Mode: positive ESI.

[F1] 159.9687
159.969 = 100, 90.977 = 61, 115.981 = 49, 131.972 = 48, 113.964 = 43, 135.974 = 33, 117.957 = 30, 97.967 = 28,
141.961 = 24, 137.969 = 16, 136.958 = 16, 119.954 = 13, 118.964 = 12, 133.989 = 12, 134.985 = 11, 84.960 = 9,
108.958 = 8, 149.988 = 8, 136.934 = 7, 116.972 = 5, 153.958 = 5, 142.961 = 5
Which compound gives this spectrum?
Reads as inorganic or metal-containing ion. Estimated probability 0.80. RT 11.1 min.

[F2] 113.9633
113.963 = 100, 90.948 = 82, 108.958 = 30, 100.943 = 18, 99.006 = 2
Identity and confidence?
Reads as inorganic or metal-containing ion. Estimated probability 0.80. RT 11.1 min.

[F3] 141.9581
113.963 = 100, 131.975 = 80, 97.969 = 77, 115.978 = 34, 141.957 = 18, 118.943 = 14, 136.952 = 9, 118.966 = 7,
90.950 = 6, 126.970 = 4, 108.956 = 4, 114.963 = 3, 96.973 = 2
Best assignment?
Reads as inorganic or metal-containing ion. Estimated probability 0.80. RT 11.1 min.

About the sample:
Species: Homo sapiens
Acquired on: maXis
Sample metadata: material: feces
Dataset: Danone fermentation study
Tags: fecal, fermentation, fermented foods
